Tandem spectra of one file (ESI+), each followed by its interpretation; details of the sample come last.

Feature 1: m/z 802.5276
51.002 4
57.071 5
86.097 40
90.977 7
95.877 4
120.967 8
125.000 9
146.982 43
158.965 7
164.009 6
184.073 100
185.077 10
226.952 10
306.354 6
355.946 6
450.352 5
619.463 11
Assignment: Small ions: 86.097 C5H12N+, 57.071 C4H9+. No formula scored well. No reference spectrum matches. RT 830 s.

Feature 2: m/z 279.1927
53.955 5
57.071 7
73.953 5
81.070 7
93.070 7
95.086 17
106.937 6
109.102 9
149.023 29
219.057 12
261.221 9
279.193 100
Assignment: Small ions: 109.102 C8H13+, 95.086 C7H11+, 81.070 C6H9+, 57.071 C4H9+. No formula scored well. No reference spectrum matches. RT 145 s.

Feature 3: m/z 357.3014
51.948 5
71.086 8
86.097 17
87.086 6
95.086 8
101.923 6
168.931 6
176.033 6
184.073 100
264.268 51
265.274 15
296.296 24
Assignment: Small ions: 95.086 C7H11+, 86.097 C5H12N+, 71.086 C5H11+. No formula scored well. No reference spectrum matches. RT 149 s.

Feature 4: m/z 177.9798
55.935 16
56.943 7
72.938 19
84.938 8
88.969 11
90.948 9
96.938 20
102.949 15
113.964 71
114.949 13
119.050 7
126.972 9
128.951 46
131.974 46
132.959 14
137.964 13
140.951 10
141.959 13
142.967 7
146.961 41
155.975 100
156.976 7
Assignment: Reads as inorganic or metal-containing ion. RT 384 s.

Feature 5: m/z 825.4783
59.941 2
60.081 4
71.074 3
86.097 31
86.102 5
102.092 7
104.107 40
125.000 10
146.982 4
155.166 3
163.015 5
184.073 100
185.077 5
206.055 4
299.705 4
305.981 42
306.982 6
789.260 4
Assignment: Small ions: 104.107 C5H14NO+, 102.092 C5H12NO+, 86.097 C5H12N+. No formula scored well. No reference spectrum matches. RT 150 s.

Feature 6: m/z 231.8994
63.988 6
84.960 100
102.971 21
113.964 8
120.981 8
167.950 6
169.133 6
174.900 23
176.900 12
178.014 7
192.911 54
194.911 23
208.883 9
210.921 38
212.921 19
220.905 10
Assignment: Reads as inorganic or metal-containing ion. RT 367 s.

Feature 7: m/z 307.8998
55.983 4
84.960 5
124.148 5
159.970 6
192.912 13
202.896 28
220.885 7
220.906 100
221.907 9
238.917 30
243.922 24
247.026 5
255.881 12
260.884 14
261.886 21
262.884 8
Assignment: Reads as inorganic or metal-containing ion. RT 847 s.

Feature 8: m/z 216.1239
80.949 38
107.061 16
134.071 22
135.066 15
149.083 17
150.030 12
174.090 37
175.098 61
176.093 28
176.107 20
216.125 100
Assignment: Small ions: 149.083 C7H9N4+, 134.071 C7H8N3+, 107.061 C6H7N2+. No formula scored well. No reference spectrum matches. RT 195 s.

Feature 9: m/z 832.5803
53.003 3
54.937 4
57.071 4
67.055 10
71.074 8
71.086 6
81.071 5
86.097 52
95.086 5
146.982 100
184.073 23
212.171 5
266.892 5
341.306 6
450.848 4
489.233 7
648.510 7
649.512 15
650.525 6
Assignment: Likely formula C46H84NO8P ([M+Na]+, ion C46H84NNaO8P+). Likely class: Glycerophospholipids. RT 346 s.
Assigned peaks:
- 648.510: C37H72NNaO4P+ (C9H12O4 lost)
- 341.306: C21H41O3+
- 184.073: C9H12O4+•
- 146.982: C2H5NaO4P+
- 95.086: C7H11+
- 86.097: C5H12N+
- 81.071: C6H9+
- 71.086: C5H11+
- 67.055: C5H7+
- 57.071: C4H9+

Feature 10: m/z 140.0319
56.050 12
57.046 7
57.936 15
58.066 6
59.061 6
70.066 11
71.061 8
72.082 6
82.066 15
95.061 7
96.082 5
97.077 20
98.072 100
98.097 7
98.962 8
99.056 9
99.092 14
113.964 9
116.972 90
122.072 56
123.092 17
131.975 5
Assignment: No formula scored well. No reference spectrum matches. RT 685 s.

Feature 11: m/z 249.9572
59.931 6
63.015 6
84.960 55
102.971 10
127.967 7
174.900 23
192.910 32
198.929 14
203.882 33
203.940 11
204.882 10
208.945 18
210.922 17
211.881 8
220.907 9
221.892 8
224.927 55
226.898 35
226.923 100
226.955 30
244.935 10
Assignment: Reads as inorganic or metal-containing ion. RT 373 s.

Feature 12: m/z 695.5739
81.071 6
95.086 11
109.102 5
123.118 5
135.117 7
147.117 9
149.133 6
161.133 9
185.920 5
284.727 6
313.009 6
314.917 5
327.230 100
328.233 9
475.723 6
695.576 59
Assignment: Ion formula C47H76NaO2+; adduct and structure open. RT 735 s.

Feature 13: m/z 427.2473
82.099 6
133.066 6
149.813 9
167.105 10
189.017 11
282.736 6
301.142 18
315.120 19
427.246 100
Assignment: Likely formula C24H36O5 ([M+Na]+, ion C24H36NaO5+). RT 163 s.
Assigned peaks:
- 427.246: precursor
- 301.142: C16H22NaO4+ (C8H14O lost)
- 189.017: C8H6NaO4+
- 167.105: C8H16NaO2+
- 133.066: C9H9O+
Candidates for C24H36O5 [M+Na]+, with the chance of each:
- 2-O-octanoyl 1-O-octyl benzene-1,2-dicarboxylate, CCCCCCCCOC(=O)c1ccccc1C(=O)OC(=O)CCCCCCC (7%)
- CCCCC(CC)COC(=O)c1ccccc1C(=O)OCC(CC)CCC(C)=O (in silico) (4%)
- none of these (89%)

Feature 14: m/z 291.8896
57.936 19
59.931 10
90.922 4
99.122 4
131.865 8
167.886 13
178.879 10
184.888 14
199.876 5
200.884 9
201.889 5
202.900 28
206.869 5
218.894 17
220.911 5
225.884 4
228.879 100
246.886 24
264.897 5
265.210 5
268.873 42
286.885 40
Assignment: Reads as inorganic or metal-containing ion. RT 844 s.

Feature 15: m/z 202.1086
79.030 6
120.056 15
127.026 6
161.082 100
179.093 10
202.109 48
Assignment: Ion formula C10H12N5+; adduct and structure open. A better scan would help confirm this. RT 170 s.
Assigned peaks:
- 202.109: precursor
- 161.082: C8H9N4+ (C2H3N lost)
- 120.056: C6H6N3+ (C4H6N2 lost)
- 79.030: C4H3N2+ (C6H9N3 lost)

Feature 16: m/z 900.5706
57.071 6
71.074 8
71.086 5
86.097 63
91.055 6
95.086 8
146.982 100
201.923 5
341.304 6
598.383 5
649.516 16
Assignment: Small ions: 95.086 C7H11+, 91.055 C7H7+, 86.097 C5H12N+, 71.086 C5H11+. No formula scored well. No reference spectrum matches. RT 829 s.

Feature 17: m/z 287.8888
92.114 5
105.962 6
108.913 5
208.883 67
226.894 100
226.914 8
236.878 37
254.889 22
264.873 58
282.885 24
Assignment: Reads as inorganic or metal-containing ion. RT 409 s.

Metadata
MS platform: Q Exactive
Sample: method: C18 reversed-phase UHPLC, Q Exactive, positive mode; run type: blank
Dataset: Lab Serum Samples - No Phree Kit 020520
